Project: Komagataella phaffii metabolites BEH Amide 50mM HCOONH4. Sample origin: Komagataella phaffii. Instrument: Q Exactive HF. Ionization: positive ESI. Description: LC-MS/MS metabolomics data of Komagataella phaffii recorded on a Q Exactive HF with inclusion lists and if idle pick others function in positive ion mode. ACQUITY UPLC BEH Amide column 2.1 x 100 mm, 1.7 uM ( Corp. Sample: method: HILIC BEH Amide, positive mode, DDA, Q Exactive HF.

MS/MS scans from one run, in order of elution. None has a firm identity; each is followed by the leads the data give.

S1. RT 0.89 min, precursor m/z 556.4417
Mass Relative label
57.0701 17 C4H9+
71.0855 21 C5H11+
73.0648 6 C4H9O+
85.1011 18 C6H13+
87.0440 4 C4H7O2+
89.0596 100 C4H9O2+
117.0909 4 C6H13O2+
133.0858 45 C6H13O3+
177.1120 9 C8H17O4+
Annotation: Likely Octaethylene glycol monododecyl ether, CCCCCCCCCCCCOCCOCCOCCOCCOCCOCCOCCOCCO or a close isomer (C28H58O9, [M+NH4]+). Class: Organooxygen compounds. Estimated probability 0.74.
Chance of each structure for C28H58O9 [M+NH4]+: Octaethylene glycol monododecyl ether, CCCCCCCCCCCCOCCOCCOCCOCCOCCOCCOCCOCCO 74% | none of these 26%

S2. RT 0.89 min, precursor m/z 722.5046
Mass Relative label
57.0701 10 C4H9+
71.0855 29 C5H11+
85.1011 19 C6H13+
87.0440 21 C4H7O2+
89.0596 100 C4H9O2+
121.0647 12 C8H9O+
131.0701 5 C6H11O3+
133.0858 55 C6H13O3+
147.0803 9 C10H11O+
149.0960 6 C10H13O+
165.0909 9 C10H13O2+
177.1120 7 C8H17O4+
247.2055 28 C17H27O+
291.2316 25 C19H31O2+
Annotation: Tentatively CCCCCCCCCc1ccc(OCCOCCOCCOCCOCCOCCOCCOCCOCCOCCOCCO)cc1 or a related isomer (C37H68O12, [M+NH4]+). Class: Phenol ethers. Estimated probability 0.53.
Chance of each structure for C37H68O12 [M+NH4]+: CCCCCCCCCc1ccc(OCCOCCOCCOCCOCCOCCOCCOCCOCCOCCOCCO)cc1 37% | CCCCCCC(C)(C)c1ccc(OCCOCCOCCOCCOCCOCCOCCOCCOCCOCCOCCO)cc1 11% | CCC(C)CCC(CC)c1ccc(OCCOCCOCCOCCOCCOCCOCCOCCOCCOCCOCCO)cc1 6% | none of these 46%

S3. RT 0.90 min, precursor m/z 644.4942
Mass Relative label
57.0701 18 C4H9+
71.0855 22 C5H11+
73.0648 7 C4H9O+
85.1011 17 C6H13+
87.0440 8 C4H7O2+
89.0597 100 C4H9O2+
117.0909 6 C6H13O2+
133.0859 40 C6H13O3+
177.1121 8 C8H17O4+
Annotation: Tentatively CCCCCCCCCCCCOCCOCCOCCOCCOCCOCCOCCOCCOCCOCCO or a related isomer (C32H66O11, [M+NH4]+). Estimated probability 0.54.
Chance of each structure for C32H66O11 [M+NH4]+: CCCCCCCCCCCCOCCOCCOCCOCCOCCOCCOCCOCCOCCOCCO 54% | none of these 46%

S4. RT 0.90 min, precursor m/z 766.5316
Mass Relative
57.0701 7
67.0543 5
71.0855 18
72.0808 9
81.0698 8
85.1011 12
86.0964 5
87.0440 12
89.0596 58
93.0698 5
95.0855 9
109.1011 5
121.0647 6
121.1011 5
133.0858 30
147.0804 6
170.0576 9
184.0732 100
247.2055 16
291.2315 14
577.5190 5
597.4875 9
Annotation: Fragments with one fitting formula: 133.0858 C6H13O3+, 121.0647 C8H9O+, 95.0855 C7H11+, 93.0698 C7H9+, 89.0596 C4H9O2+, 87.0440 C4H7O2+, 86.0964 C5H12N+, 85.1011 C6H13+, 81.0698 C6H9+, 72.0808 C4H10N+, 71.0855 C5H11+, 57.0701 C4H9+. Commonly read as 133.0858 (polyethylene glycol unit), 89.0596 (polyethylene glycol unit), though other structures fit.

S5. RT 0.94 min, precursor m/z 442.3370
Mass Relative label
71.0855 5 C5H11+
87.0440 7 C4H7O2+
89.0596 15 C4H9O2+
99.0803 9 C6H11O+
101.0597 10 C5H9O2+
115.0752 9 C6H11O2+
117.0909 100 C6H13O2+
121.0648 5 C8H9O+
133.0859 7 C6H13O3+
175.1328 21 C9H19O3+
303.1144 5
303.1250 24
Annotation: Ion formula probably C21H48NO8+. The call may need more than this one scan. Estimated probability 0.60.
Chance of each structure for C21H44O8 [M+NH4]+: CCCCCCCOCCOCCOCCOCCOCCOCCOCCO 26% | CCC(C)CCCOCCOCCOCCOCCOCCOCCOCCO 3% | none of these 71%

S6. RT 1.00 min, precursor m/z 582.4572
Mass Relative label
89.0597 5 C4H9O2+
117.0180 1 C4H5O4+
133.0858 2 C6H13O3+
212.2372 6 C14H30N+
240.2685 2 C16H34N+
256.2633 20 C16H34NO+
300.2895 15 C18H38NO2+
303.1197 4
326.2153 1
336.2506 1
344.3157 25 C20H42NO3+
388.3416 26 C22H46NO4+ (loss of C8H18O5)
432.3681 21 C24H50NO5+ (loss of C6H14O4)
436.0712 1
476.3945 14 C26H54NO6+ (loss of C4H10O3)
520.4208 6 C28H58NO7+ (loss of C2H6O2)
564.4466 9 C30H62NO8+ (loss of H2O)
582.4575 100 C30H64NO9+ (precursor)
Annotation: Ion formula probably C30H64NO9+. The call may need more than this one scan. Estimated probability 0.66.

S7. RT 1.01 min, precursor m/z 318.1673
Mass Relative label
62.9997 26 C2H4Cl+
89.0596 71 C4H9O2+
107.0257 66 C4H8ClO+
133.0858 46 C6H13O3+ (loss of C6H16ClNO3)
151.0519 44 C6H12ClO2+ (loss of C6H17NO4)
177.1121 7
195.0781 21
212.2371 100
213.1346 6
256.2635 24
257.1149 5 C10H22ClO5+ (loss of C2H7NO)
301.1409 16 C12H26ClO6+ (loss of NH3)
303.1233 13
Annotation: Ion formula probably C12H29ClNO6+. The call may need more than this one scan. Estimated probability 0.75.
Chance of each structure for C12H25ClO6 [M+NH4]+: OCCOCCOCCOCCOCCOCCCl 34% | none of these 66%

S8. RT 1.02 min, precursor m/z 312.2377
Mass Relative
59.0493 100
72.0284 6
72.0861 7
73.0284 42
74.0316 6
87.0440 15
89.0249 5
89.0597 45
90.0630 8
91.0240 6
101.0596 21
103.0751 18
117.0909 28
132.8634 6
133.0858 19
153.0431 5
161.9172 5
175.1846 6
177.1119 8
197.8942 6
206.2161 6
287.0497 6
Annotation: Fragments with one fitting formula: 103.0751 C5H11O2+, 101.0596 C5H9O2+, 89.0597 C4H9O2+, 87.0440 C4H7O2+, 73.0284 C3H5O2+, 59.0493 C3H7O+. Commonly read as 89.0597 (polyethylene glycol unit), though other structures fit.

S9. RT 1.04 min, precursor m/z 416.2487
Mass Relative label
73.0284 69 C3H5O2+
73.0648 4 C4H9O+
87.0440 6 C4H7O2+
89.0597 100 C4H9O2+
117.0546 4 C5H9O3+
117.0910 5 C6H13O2+
133.0859 58 C6H13O3+
177.1121 10 C8H17O4+
Annotation: Likely formula C17H34O10 ([M+NH4]+, ion C17H38NO10+). Class: Carboxylic acids and derivatives. Estimated probability 0.90.
Chance of each structure for C17H34O10 [M+NH4]+: O=COCCOCCOCCOCCOCCOCCOCCOCCO (in silico) 21% | none of these 79%

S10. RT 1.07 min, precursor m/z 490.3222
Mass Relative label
59.0493 59 C3H7O+
87.0440 6 C4H7O2+
89.0597 100 C4H9O2+
103.0753 97 C5H11O2+ from *CCOCCOC
133.0858 50 C6H13O3+
147.1015 22 C7H15O3+ from *CCOCCOCCOC
177.1121 9 C8H17O4+
Annotation: [M+NH4]+ of C21H44O11, probably COCCOCCOCCOCCOCCOCCOCCOCCOCCOCCO. Class: Organooxygen compounds. Estimated probability 0.72.
Chance of each structure for C21H44O11 [M+NH4]+: COCCOCCOCCOCCOCCOCCOCCOCCOCCOCCO 72% | none of these 28%

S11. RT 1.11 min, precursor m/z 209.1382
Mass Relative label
59.0493 95 C3H7O+ (loss of C6H14O4)
89.0597 74 C4H9O2+ (loss of C5H12O3)
103.0753 100 C5H11O2+ from *CCOCCOC
133.0858 18 C6H13O3+ (loss of C3H8O2)
Annotation: [M+H]+ of C9H20O5, probably COCCOCCOCCOCCO. Class: Organooxygen compounds. Estimated probability 0.82.
Chance of each structure for C9H20O5 [M+H]+: COCCOCCOCCOCCO 82% | none of these 18%

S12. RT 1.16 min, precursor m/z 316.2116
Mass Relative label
62.0602 6 C2H8NO+
102.0913 100 C5H12NO+
123.1167 24 C9H15+ (loss of C7H15NO5)
193.0494 9
303.1231 12
316.2116 55 C16H30NO5+ (precursor)
Annotation: Likely formula C16H29NO5 ([M+H]+, ion C16H30NO5+). Class: Fatty Acyls. Estimated probability 0.89.
Chance of each structure for C16H29NO5 [M+H]+: COC(=O)CCC(=O)OCCN1C(C)(C)CC(O)CC1(C)C 11% | CC1(C)CC(OC(=O)CCCC(=O)O)CC(C)(C)N1CCO (in silico) 3% | COC(=O)CCC(=O)OC1CC(C)(C)N(CCO)C(C)(C)C1 (in silico) 3% | none of these 83%

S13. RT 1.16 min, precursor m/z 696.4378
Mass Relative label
87.0441 13 C4H7O2+
89.0597 100 C4H9O2+ from *CCOCCO
133.0859 48 C6H13O3+ from *CCOCCOCCO
177.1121 6 C8H17O4+ from *CCOCCOCCOCCO
Annotation: [M+NH4]+ of C30H62O16, probably HO-PEG15-OH, OCCOCCOCCOCCOCCOCCOCCOCCOCCOCCOCCOCCOCCOCCOCCO. Class: Organooxygen compounds. Estimated probability 0.89.
Chance of each structure for C30H62O16 [M+NH4]+: HO-PEG15-OH, OCCOCCOCCOCCOCCOCCOCCOCCOCCOCCOCCOCCOCCOCCOCCO 89% | none of these 11%

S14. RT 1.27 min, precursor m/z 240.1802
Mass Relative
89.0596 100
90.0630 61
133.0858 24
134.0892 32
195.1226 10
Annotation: [M+NH4]+ of C10H22O5, probably 3,6,9,12-Tetraoxatetradecan-1-ol, CCOCCOCCOCCOCCO. Much of the strong signal is not assigned to this ion.

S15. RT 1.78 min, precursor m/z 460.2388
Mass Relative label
73.0284 4 C3H5O2+
89.0597 42 C4H9O2+
117.0182 100 C4H5O4+
133.0859 22 C6H13O3+
Annotation: Tentatively bis[2-[2-[2-(2-hydroxyethoxy)ethoxy]ethoxy]ethyl], O=C(OCCOCCOCCOCCO)C(=O)OCCOCCOCCOCCO (C18H34O12, [M+NH4]+). Class: Carboxylic acids and derivatives. Estimated probability 0.52.
Chance of each structure for C18H34O12 [M+NH4]+: bis[2-[2-[2-(2-hydroxyethoxy)ethoxy]ethoxy]ethyl], O=C(OCCOCCOCCOCCO)C(=O)OCCOCCOCCOCCO 52% | O=C(O)C(=O)OCCOCCOCCOCCOCCOCCOCCOCCO (in silico) 3% | none of these 45%

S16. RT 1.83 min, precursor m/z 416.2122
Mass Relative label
89.0597 42 C4H9O2+
117.0182 100 C4H5O4+
133.0859 23 C6H13O3+
Annotation: Likely formula C16H30O11 ([M+NH4]+, ion C16H34NO11+). Estimated probability 0.84.
Chance of each structure for C16H30O11 [M+NH4]+: O=C(O)C(=O)OCCOCCOCCOCCOCCOCCOCCO (in silico) 19% | none of these 81%

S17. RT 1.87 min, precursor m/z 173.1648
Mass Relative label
74.0600 62 C3H8NO+ (loss of C6H13N)
156.1382 11 C9H18NO+ (loss of NH3)
173.1647 100 C9H21N2O+ (precursor)
Annotation: Tentatively 1-hydroxy-2,2,6,6-tetramethylpiperidin-4-amine, CC1(C)CC(N)CC(C)(C)N1O (C9H20N2O, [M+H]+). Estimated probability 0.50.
Chance of each structure for C9H20N2O [M+H]+: 1-hydroxy-2,2,6,6-tetramethylpiperidin-4-amine, CC1(C)CC(N)CC(C)(C)N1O 50% | none of these 50%

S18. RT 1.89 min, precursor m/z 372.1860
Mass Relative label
89.0597 37 C4H9O2+
117.0182 100 C4H5O4+
133.0859 19 C6H13O3+
Annotation: Likely formula C14H26O10 ([M+NH4]+, ion C14H30NO10+). Estimated probability 0.88.
Chance of each structure for C14H26O10 [M+NH4]+: O=C(O)C(=O)OCCOCCOCCOCCOCCOCCO (in silico) 22% | none of these 78%

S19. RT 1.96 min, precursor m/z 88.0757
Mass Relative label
53.0388 5 C4H5+ (loss of H2O + NH3)
70.0652 100 C4H8N+ (loss of H2O)
71.0492 13 C4H7O+ (loss of NH3)
88.0757 49 C4H10NO+ (precursor)
Annotation: Likely formula C4H9NO ([M+H]+, ion C4H10NO+). A better scan would help confirm this. Estimated probability 0.89.
Chance of each structure for C4H9NO [M+H]+: 3-iminobutan-2-ol, CC(=N)C(C)O 12% | 4-iminobutan-2-ol, CC(O)CC=N 7% | 4-iminobutan-1-ol, N=CCCCO 5% | none of these 76%

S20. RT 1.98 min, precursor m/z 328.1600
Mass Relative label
89.0597 34 C4H9O2+
117.0182 100 C4H5O4+
133.0859 20 C6H13O3+ (loss of C6H13NO6)
303.1264 4
Annotation: Tentatively O=C(O)C(=O)OCCOCCOCCOCCOCCO (C12H22O9, [M+NH4]+). Class: Carboxylic acids and derivatives. Estimated probability 0.65.
Chance of each structure for C12H22O9 [M+NH4]+: O=C(O)C(=O)OCCOCCOCCOCCOCCO 65% | none of these 35%

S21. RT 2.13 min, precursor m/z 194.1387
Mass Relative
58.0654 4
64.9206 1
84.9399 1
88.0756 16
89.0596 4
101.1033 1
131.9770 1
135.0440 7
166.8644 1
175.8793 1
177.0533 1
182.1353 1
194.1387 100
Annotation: Fragments with one fitting formula: 89.0596 C4H9O2+, 88.0756 C4H10NO+, 58.0654 C3H8N+. Commonly read as 89.0596 (polyethylene glycol unit), though other structures fit.

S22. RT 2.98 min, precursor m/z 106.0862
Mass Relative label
70.0651 86 C4H8N+ (loss of 2 H2O)
88.0756 100 C4H10NO+ (loss of H2O)
106.0862 70 C4H12NO2+ (precursor)
Annotation: [M+H]+ of C4H11NO2, probably Diethanolamine, OCCNCCO. Class: Organonitrogen compounds. Estimated probability 0.85.
Chance of each structure for C4H11NO2 [M+H]+: Diethanolamine, OCCNCCO 85% | none of these 15%
